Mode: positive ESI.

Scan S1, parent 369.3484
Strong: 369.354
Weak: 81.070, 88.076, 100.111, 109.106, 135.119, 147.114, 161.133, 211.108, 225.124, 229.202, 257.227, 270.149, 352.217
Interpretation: Best ion formula, uncertain: C27H45+. The call may need more than this one scan. RT 177 s.

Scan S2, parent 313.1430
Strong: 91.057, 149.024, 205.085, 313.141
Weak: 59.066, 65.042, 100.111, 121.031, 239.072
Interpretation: Ion formula C19H21O4+; adduct and structure open. This scan alone may not settle the call. RT 180 s.

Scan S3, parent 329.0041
Strong: 98.985, 174.993, 253.001, 329.004
Weak: 80.975, 176.987, 251.000, 269.010, 284.873, 312.111
Interpretation: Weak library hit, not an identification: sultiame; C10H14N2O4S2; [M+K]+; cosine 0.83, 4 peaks. Ranked ion formulas (unconfirmed): C6H11N4O8P2+ (87% of fragment height). RT 180 s.

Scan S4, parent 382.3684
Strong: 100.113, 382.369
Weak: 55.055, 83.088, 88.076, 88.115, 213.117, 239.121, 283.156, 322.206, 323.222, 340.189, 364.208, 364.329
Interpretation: Best ion formula, uncertain: C24H48NO2+. This scan alone may not settle the call. (p = 0.73). RT 180 s.
Peak formulas, by exact mass: 382.369 = precursor; 100.113 = C6H14N+

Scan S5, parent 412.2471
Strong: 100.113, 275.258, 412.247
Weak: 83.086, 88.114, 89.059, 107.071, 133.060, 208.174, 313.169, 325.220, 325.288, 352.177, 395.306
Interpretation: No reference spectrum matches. No formula scored well. Fragments with one fitting formula: 107.071 C4H11O3+, 100.113 C6H14N+, 83.086 C6H11+. RT 181 s.

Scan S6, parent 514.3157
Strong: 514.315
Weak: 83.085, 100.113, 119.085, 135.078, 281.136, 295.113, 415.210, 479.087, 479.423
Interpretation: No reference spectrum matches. No formula scored well. Fragments with one fitting formula: 119.085 C9H11+, 100.113 C6H14N+, 83.085 C6H11+. RT 181 s.

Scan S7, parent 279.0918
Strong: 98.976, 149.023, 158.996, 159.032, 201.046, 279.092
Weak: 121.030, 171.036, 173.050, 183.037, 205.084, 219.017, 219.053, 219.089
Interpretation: Likely metal adduct ion. (p = 0.56). RT 182 s.

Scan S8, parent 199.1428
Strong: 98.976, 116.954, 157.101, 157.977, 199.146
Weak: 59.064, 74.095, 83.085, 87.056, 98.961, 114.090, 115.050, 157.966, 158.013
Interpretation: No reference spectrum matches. No formula scored well. Fragments with one fitting formula: 115.050 C4H7N2O2+, 87.056 C3H7N2O+, 83.085 C6H11+. RT 185 s.

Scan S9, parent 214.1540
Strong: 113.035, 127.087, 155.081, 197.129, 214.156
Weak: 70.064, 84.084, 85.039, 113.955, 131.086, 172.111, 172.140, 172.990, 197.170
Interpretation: Best ion formula, uncertain: C10H20N3O2+. (p = 0.74). RT 185 s.
Peak formulas, by exact mass: 214.156 = precursor; 197.129 = C10H17N2O2+ (loss of NH3); 155.081 = C7H11N2O2+ (loss of C3H9N); 127.087 = C6H11N2O+ (loss of C4H9NO); 113.035 = C4H5N2O2+; 85.039 = C3H5N2O+; 70.064 = C4H8N+

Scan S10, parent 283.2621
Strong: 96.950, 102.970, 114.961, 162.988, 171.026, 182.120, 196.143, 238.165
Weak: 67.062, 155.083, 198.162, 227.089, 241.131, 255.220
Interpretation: Ion formula C18H35O2+; adduct and structure open. This scan alone may not settle the call. Some main peaks are unassigned, so the spectrum may be mixed. RT 185 s.

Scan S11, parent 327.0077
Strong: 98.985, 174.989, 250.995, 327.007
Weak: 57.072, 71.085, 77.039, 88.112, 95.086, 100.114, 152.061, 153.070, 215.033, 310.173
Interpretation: Ion formula C9H19Cl3O4P+; adduct and structure open. This scan alone may not settle the call. RT 185 s.

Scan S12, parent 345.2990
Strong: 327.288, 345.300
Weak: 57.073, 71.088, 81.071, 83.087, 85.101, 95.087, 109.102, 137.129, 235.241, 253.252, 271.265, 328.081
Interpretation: A weak lead: MG 17:0, C20H40O4, [M+H]+. (p = 0.62). RT 186 s.
Peak formulas, by exact mass: 345.300 = precursor; 327.288 = C20H39O3+ (loss of H2O); 271.265 = C17H35O2+ (loss of C3H6O2); 253.252 = C17H33O+ (loss of C3H8O3); 109.102 = C8H13+

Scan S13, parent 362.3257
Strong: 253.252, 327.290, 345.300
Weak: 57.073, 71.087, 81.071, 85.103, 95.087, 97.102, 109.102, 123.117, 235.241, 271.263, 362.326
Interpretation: Probably MG 17:0, C20H40O4, as [M+NH4]+. (p = 0.83). RT 186 s.
Peak formulas, by exact mass: 362.326 = precursor; 345.300 = C20H41O4+ (loss of NH3); 327.290 = C20H39O3+ (loss of H2O + NH3); 271.263 = C17H35O2+ (loss of C3H9NO2); 253.252 = C17H33O+; 95.087 = C7H11+

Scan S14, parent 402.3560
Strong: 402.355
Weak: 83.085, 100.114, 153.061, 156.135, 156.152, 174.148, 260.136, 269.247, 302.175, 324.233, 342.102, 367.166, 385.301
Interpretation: Best ion formula, uncertain: C23H48NO4+. This scan alone may not settle the call. (p = 0.79). RT 186 s.
Peak formulas, by exact mass: 402.355 = precursor; 269.247 = C17H33O2+; 174.148 = C9H20NO2+; 83.085 = C6H11+

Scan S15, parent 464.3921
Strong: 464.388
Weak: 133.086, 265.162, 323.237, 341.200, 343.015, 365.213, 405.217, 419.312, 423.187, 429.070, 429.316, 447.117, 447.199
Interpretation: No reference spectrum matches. No formula scored well. RT 186 s.

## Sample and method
Source: Homo sapiens
Clinical group: scleroderma with PAH
Material: plasma
Method: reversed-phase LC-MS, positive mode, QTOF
Treatment: rest
Title: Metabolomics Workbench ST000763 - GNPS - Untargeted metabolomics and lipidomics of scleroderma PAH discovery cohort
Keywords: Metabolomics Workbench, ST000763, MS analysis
